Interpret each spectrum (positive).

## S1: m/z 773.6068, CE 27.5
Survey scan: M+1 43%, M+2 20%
{"productMz": [57.071,67.055,69.071,71.086,79.055,81.071,83.086,85.102,89.060,93.071,95.086,96.963,97.102,107.086,109.102,121.102,123.117,133.087,133.101,135.117,136.121,149.133,167.056,209.103,225.043,226.043,239.095,240.097,243.211,261.222,285.241,299.062,300.064,317.248,495.442,573.488], "rel": [59,29,29,54,21,58,28,49,59,22,74,25,29,37,50,42,25,53,16,94,28,18,30,16,60,21,100,22,18,78,17,38,15,23,39,19], "assignment": ["C4H9+","C5H7+","C5H9+","C5H11+","C6H7+","C6H9+","C6H11+","C6H13+","","C7H9+","C7H11+","","C7H13+","C8H11+","C8H13+","","","","C10H13+","","","C11H17+","C5H11O6+","C8H17O6+","","","","","C18H27+","C18H29O+","","","","C21H33O2+","C31H59O4+",""]}
Annotation?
The ion is C46H86KO6+. Likely class: Glycerolipids. Another ion of the same compound would help confirm this. (p = 0.95). RT 18.0 min.

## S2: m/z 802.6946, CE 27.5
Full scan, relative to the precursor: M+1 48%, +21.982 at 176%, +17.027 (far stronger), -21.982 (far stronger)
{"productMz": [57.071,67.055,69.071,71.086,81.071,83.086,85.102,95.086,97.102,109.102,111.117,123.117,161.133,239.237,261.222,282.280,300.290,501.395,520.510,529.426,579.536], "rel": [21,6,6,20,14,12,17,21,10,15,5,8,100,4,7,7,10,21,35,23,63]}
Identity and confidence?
Low-mass fragments fit 161.133 C12H17+, 109.102 C8H13+, 97.102 C7H13+, 95.086 C7H11+, 85.102 C6H13+, 83.086 C6H11+, 81.071 C6H9+, 71.086 C5H11+, 69.071 C5H9+, 67.055 C5H7+, 57.071 C4H9+. RT 18.8 min.

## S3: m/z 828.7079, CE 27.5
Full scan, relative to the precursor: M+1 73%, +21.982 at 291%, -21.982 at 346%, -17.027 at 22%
{"productMz": [67.055,69.071,71.086,81.071,83.086,85.102,93.071,95.086,97.102,107.086,109.102,111.117,119.086,121.102,123.117,135.117,137.133,149.133,161.133,163.148,261.222,262.225,265.253,527.411,529.426,550.492,600.508,605.552,828.717], "rel": [13,14,17,25,19,12,5,32,16,6,21,8,5,13,12,13,5,7,100,4,19,10,7,23,18,5,6,50,5], "assignment": ["C5H7+","C5H9+","C5H11+","C6H9+","C6H11+","C6H13+","C7H9+","C7H11+","C7H13+","C8H11+","C8H13+","C8H15+","C9H11+","","","","C10H17+","C11H17+","C12H17+","C12H19+","C18H29O+","","C18H33O+","C32H56NaO4+","C32H58NaO4+","","","","C50H95NNaO6+ (precursor)"]}
What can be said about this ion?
Tentative composition C50H95NNaO6+. Another ion of the same compound would help confirm this. (p = 0.85). RT 18.7 min.

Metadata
Organism or sample type: Homo sapiens
Acquired on: Thermo Q Exactive Orbitrap
Study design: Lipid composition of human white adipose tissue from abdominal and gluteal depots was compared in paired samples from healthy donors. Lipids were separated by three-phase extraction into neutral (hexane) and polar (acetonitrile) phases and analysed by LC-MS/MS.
Sample metadata: clinical group: healthy; material: adipose tissue; extract: hexane phase (neutral lipids); chromatography: Reversed phase; Thermo Accucore C18 (150 x 2.1mm,2.6um); sample source: Abdominal WAT
Project: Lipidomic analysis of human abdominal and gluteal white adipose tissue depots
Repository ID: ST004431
